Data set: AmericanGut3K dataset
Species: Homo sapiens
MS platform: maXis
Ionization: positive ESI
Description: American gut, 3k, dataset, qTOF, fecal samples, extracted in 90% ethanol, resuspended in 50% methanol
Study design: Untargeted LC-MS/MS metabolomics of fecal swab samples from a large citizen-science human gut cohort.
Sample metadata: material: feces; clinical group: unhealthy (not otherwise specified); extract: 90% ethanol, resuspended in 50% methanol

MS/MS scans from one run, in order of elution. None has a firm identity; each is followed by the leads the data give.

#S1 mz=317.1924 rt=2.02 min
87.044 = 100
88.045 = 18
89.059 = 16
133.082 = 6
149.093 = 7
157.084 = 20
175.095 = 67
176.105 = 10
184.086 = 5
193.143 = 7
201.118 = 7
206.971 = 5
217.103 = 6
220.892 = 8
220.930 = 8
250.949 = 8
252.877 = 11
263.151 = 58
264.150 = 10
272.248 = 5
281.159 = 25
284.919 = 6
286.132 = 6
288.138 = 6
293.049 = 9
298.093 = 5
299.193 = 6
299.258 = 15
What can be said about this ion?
Small ions: 89.059 C4H9O2+, 87.044 C4H7O2+. No confident formula. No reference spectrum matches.

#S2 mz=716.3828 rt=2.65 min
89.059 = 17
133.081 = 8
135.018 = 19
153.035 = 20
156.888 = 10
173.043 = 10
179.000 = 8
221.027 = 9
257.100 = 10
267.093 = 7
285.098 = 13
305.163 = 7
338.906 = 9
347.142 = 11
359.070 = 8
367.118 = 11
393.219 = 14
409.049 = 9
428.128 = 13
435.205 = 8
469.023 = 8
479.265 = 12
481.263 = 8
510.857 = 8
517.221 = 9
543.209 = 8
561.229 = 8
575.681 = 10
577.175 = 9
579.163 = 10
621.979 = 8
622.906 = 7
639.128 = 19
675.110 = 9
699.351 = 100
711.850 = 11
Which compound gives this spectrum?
Best ion formula, uncertain: C43H50N5O5+. This scan alone may not settle the call.

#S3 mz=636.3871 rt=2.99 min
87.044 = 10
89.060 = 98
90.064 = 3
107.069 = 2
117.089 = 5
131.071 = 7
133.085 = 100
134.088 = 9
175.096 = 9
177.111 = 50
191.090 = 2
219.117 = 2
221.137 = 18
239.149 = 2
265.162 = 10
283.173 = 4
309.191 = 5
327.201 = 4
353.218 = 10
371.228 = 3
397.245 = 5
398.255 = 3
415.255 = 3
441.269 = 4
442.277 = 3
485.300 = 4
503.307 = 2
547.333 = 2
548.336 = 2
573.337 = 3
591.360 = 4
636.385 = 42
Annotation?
Small ions: 131.071 C6H11O3+, 89.060 C4H9O2+, 87.044 C4H7O2+. No confident formula. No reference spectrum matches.

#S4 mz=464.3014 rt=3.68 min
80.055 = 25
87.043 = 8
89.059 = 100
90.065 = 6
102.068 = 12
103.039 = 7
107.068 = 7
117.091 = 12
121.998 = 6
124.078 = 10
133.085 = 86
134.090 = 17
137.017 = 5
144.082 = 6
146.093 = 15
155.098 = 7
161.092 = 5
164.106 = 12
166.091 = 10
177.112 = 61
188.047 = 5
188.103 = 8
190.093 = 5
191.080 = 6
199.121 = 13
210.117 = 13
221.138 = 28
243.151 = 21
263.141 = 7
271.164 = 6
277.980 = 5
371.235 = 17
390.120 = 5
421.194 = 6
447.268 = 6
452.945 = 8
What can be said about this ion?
Small ions: 117.091 C6H13O2+, 103.039 C4H7O3+, 89.059 C4H9O2+. No confident formula. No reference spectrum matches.

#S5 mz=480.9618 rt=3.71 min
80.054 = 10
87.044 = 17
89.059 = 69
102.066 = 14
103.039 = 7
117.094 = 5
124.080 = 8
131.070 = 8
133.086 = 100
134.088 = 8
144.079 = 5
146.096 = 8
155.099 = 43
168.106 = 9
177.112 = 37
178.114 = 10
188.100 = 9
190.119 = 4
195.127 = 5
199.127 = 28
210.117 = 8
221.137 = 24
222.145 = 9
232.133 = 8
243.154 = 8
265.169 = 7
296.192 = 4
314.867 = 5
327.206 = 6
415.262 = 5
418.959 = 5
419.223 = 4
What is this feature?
Small ions: 146.096 C10H12N+, 103.039 C4H7O3+, 89.059 C4H9O2+, 87.044 C4H7O2+. No confident formula. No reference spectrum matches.

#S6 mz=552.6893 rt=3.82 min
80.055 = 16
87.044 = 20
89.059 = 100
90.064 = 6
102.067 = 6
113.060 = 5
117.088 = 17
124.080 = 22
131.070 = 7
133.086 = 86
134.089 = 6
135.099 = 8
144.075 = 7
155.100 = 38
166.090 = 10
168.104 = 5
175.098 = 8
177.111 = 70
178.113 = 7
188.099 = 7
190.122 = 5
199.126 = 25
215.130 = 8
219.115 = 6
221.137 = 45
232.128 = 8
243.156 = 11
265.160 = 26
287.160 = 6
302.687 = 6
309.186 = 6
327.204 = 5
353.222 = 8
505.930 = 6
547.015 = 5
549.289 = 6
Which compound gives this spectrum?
Small ions: 113.060 C6H9O2+, 89.059 C4H9O2+, 87.044 C4H7O2+. No confident formula. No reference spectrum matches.

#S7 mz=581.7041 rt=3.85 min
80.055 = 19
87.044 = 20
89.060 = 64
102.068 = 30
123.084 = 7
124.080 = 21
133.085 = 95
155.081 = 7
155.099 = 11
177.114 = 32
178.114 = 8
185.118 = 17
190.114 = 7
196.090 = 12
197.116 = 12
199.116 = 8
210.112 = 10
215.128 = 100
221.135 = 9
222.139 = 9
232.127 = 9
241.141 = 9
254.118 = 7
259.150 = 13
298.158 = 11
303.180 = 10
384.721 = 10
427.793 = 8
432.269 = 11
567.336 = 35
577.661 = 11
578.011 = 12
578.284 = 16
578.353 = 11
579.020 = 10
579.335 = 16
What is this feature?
Small ions: 89.060 C4H9O2+, 87.044 C4H7O2+. No confident formula. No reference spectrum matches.

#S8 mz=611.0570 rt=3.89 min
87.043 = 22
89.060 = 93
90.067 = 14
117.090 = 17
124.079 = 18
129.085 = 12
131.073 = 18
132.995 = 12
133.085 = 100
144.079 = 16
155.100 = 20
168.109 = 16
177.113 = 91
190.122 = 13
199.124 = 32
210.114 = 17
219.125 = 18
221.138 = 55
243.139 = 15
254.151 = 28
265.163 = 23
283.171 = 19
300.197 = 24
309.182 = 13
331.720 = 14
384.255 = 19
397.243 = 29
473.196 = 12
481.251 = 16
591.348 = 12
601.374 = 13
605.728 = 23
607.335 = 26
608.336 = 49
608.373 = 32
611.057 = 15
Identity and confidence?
Best ion formula, uncertain: C25H23BrF3N4O4S+. This scan alone may not settle the call.

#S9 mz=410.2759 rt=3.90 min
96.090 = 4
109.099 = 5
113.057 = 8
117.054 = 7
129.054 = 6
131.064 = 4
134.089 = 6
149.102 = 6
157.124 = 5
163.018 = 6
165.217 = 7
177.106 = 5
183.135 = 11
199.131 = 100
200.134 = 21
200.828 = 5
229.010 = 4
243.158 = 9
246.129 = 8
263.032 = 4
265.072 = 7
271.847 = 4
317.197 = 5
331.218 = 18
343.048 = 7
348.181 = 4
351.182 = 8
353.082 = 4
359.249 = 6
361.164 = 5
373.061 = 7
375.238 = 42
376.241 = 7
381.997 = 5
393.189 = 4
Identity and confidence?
Neutral losses: H2O + NH3 to 375.238. Small ions: 117.054 C5H9O3+. No confident formula. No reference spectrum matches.

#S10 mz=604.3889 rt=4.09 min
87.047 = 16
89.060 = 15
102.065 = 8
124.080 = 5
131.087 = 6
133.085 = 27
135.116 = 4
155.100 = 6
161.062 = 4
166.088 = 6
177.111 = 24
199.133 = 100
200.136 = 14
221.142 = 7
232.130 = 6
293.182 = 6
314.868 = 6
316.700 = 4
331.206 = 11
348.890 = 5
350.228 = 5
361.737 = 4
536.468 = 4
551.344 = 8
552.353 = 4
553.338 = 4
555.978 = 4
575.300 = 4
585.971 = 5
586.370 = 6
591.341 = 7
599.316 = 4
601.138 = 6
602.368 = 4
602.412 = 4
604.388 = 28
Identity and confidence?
Best ion formula, uncertain: C27H58NO13+. Another ion of the same compound would help confirm this.

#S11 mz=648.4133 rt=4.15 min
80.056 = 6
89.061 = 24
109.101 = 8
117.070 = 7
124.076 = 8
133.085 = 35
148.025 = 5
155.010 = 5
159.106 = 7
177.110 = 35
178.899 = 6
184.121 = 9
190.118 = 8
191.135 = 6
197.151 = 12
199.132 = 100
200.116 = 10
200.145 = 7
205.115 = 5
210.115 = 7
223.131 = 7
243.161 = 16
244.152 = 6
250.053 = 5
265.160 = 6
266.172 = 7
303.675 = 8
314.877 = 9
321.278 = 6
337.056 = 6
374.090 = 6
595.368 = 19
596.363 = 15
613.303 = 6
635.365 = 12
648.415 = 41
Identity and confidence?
Small ions: 124.076 C7H10NO+, 117.070 C9H9+, 109.101 C8H13+. No confident formula. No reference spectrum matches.

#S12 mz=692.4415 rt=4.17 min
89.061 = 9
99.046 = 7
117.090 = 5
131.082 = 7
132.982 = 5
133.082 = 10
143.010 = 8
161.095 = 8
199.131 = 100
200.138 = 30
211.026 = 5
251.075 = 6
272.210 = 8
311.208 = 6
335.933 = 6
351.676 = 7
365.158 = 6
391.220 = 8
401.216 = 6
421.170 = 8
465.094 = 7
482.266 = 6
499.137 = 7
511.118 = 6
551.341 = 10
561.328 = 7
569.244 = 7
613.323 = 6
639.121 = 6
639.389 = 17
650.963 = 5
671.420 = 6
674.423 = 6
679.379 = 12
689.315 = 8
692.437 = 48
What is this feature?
Best ion formula, uncertain: C31H66NO15+. Another ion of the same compound would help confirm this.

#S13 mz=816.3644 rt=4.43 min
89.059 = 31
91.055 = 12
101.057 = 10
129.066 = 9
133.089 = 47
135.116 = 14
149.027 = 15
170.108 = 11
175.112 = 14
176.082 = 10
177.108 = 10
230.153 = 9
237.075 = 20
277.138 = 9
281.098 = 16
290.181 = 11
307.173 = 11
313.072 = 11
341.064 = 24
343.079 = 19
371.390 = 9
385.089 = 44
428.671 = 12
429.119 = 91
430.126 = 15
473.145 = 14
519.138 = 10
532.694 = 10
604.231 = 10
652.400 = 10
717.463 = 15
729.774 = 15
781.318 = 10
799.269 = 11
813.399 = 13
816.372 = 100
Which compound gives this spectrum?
Small ions: 129.066 C5H9N2O2+, 91.055 C7H7+, 89.059 C4H9O2+. No confident formula. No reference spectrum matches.

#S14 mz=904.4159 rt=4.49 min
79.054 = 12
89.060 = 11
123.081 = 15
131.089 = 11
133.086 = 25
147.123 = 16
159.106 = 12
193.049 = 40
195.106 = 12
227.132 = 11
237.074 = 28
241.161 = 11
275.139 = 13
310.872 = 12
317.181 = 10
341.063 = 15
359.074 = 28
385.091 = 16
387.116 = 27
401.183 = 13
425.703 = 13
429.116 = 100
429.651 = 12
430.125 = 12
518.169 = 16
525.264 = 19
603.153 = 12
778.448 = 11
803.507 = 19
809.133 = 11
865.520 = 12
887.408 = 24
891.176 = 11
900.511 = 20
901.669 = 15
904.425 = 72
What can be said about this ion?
Small ions: 147.123 C5H15N4O+, 123.081 C8H11O+, 89.060 C4H9O2+, 79.054 C6H7+. No confident formula. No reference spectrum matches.

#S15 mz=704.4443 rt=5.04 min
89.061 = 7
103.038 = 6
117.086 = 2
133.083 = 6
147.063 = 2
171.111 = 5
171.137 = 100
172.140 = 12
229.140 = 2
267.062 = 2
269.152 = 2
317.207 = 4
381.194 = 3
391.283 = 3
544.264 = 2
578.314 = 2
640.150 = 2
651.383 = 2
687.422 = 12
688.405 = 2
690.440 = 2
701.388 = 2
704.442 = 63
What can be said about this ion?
Ion C32H66NO15+, likely [M+NH4]+ of C32H62O15; structure open. This scan alone may not settle the call.
Chance of each structure for C32H62O15 [M+NH4]+: 41% CCCCCCCC(=O)OCCOCCOCCOCCOCCOCCOCCOCCOCCOCCOCCOCC(=O)O | 16% CCCCC(CC)C(=O)OCCOCCOCCOCCOCCOCCOCCOCCOCCOCCOCCOCC(=O)O | 43% something else

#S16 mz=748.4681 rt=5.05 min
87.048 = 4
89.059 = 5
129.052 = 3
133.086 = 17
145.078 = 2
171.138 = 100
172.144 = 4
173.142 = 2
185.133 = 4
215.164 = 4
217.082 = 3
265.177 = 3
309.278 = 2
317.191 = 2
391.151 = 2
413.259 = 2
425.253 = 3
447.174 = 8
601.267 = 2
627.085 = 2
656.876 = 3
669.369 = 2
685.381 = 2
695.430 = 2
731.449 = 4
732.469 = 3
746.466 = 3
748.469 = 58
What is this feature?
Best ion formula, uncertain: C34H70NO16+.
